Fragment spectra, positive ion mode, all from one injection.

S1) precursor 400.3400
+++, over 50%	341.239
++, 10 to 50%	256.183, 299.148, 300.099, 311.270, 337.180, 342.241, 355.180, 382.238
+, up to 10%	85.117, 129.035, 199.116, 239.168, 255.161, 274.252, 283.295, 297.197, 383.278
Best ion formula, uncertain: C23H46NO4+. Some main peaks are unassigned, so the spectrum may be mixed. tR 19.5 min.

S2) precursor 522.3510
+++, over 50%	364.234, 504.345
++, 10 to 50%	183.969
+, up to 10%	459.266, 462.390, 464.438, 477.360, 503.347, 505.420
Best ion formula, uncertain: C26H53NO7P+. tR 19.4 min.

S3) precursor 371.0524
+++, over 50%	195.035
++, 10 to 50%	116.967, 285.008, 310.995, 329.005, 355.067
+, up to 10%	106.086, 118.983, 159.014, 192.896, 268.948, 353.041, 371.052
Likely metal adduct ion. A better scan would help confirm this. tR 20.4 min.

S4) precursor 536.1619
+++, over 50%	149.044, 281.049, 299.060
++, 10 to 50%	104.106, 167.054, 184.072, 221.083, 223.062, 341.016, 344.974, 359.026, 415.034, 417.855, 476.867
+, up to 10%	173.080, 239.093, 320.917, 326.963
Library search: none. Formula: undetermined. By mass alone: 149.044 C5H9O5+, 104.106 C5H14NO+. tR 20.9 min.

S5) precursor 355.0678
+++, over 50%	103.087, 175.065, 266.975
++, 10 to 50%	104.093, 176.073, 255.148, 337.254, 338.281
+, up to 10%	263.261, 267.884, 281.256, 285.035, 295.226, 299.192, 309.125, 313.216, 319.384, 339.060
Likely siloxane background ion. A better scan would help confirm this. tR 18.4 min.

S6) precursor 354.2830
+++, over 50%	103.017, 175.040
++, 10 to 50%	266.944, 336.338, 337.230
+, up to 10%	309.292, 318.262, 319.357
Likely siloxane background ion. A better scan would help confirm this. tR 21.0 min.

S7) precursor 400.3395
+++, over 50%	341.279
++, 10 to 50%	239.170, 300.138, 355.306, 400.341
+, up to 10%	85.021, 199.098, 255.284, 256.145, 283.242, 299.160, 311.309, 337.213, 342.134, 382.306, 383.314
The ion is C23H46NO4+. A better scan would help confirm this. Some main peaks are unassigned, so the spectrum may be mixed. tR 18.3 min.

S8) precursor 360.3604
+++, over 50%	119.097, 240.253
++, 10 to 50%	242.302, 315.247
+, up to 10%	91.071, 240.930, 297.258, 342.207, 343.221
The ion is C25H46N+. A better scan would help confirm this. Some main peaks are unassigned, so the spectrum may be mixed. tR 19.3 min.

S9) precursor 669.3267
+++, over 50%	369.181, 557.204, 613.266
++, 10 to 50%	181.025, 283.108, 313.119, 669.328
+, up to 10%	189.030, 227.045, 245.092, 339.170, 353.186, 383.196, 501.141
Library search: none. Tentative formulas, best first: C41H46N2NaO5+ (100% of fragment height). Mass differences fit C4H8 to 613.266. tR 20.5 min.

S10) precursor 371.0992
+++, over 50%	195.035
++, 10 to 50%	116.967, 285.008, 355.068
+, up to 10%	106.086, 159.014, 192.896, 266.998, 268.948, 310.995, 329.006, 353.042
Likely siloxane background ion. A better scan would help confirm this. tR 18.8 min.

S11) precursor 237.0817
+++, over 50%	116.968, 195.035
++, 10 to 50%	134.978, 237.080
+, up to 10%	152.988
Reads as calcium adduct ion (CaC8H21O3S+). tR 20.3 min.

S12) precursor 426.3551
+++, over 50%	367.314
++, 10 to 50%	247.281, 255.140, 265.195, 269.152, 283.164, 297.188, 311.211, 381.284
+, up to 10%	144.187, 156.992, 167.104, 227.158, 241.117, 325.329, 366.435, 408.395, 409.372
Best ion formula, uncertain: C25H48NO4+. A better scan would help confirm this. Some main peaks are unassigned, so the spectrum may be mixed. tR 18.3 min.

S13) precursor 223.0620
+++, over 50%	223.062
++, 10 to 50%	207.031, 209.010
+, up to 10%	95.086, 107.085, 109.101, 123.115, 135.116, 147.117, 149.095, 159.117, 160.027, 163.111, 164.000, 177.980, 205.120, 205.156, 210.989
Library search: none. Formula: undetermined. By mass alone: 107.085 C8H11+, 95.086 C7H11+. tR 18.5 min.

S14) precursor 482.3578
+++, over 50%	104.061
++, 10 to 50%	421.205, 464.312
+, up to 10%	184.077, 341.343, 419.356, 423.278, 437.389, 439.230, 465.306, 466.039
Likely the lipid LPC O-16:0 (C24H52NO6P, [M+H]+). A better scan would help confirm this. tR 19.5 min.

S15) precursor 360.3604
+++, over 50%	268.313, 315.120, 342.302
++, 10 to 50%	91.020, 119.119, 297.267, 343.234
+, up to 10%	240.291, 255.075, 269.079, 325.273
Best ion formula, uncertain: C25H46N+. A better scan would help confirm this. tR 21.0 min.

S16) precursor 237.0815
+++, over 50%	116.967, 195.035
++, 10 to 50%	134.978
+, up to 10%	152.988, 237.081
Reads as calcium adduct ion (CaC8H21O3S+). tR 18.8 min.

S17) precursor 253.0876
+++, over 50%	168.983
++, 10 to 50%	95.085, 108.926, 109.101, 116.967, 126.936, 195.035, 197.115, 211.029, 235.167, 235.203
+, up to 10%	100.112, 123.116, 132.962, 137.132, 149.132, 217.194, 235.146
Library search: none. Formula: undetermined. By mass alone: 149.132 C11H17+, 123.116 C9H15+, 109.101 C8H13+, 95.085 C7H11+. tR 18.2 min.

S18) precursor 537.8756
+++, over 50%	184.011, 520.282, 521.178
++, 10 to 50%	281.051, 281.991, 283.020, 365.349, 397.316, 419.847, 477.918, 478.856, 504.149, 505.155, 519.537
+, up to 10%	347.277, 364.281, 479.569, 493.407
Likely inorganic or metal-containing ion. A better scan would help confirm this. tR 18.1 min.

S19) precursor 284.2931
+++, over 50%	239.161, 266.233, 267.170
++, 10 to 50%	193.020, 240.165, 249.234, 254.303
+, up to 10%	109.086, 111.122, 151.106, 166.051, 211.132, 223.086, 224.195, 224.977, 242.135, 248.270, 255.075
Best ion formula, uncertain: C18H38NO+. Some main peaks are unassigned, so the spectrum may be mixed. tR 18.8 min.

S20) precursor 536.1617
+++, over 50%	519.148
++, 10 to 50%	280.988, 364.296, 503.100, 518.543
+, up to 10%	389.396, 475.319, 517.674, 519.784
Likely siloxane background ion. A better scan would help confirm this. tR 18.1 min.

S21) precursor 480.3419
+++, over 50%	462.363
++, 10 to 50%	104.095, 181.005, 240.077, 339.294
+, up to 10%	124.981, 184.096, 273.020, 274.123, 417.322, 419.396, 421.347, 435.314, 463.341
The ion is C24H51NO6P+. A better scan would help confirm this. tR 18.5 min.

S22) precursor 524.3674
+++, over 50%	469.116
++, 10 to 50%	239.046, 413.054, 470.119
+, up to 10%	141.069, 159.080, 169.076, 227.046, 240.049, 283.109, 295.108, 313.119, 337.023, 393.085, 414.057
The ion is C26H55NO7P+. Some main peaks are unassigned, so the spectrum may be mixed. tR 20.0 min.

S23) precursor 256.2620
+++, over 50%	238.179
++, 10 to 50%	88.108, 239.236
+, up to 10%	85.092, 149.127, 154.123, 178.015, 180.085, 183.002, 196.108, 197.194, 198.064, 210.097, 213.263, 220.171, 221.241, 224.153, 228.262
Best ion formula, uncertain: C16H34NO+. Some main peaks are unassigned, so the spectrum may be mixed. tR 20.6 min.

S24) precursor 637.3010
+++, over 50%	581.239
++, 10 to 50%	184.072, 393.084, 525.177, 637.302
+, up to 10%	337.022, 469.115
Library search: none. Tentative formulas, best first: C29H49O15+ (93% of fragment height). The first would be C29H48O15 as [M+H]+. If C29H49O15+: assigned ions: 581.239 C25H41O15+, 525.177 C21H33O15+, 469.115 C17H25O15+, 393.084 C11H21O15+, 337.022 C7H13O15+. Mass differences fit C4H8 to 581.239. tR 19.2 min.

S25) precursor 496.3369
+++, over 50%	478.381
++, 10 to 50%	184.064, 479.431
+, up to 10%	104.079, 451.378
Best ion formula, uncertain: C24H51NO7P+. A better scan would help confirm this. Some main peaks are unassigned, so the spectrum may be mixed. tR 20.3 min.

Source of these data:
Sample origin: Mus musculus
Mass spectrometer: LTQ Orbitrap Velos Pro
Preparation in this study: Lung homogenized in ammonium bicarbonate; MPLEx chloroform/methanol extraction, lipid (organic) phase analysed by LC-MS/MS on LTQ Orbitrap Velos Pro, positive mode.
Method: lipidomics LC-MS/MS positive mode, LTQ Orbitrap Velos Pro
Time: 7 days
Material: lung
Title: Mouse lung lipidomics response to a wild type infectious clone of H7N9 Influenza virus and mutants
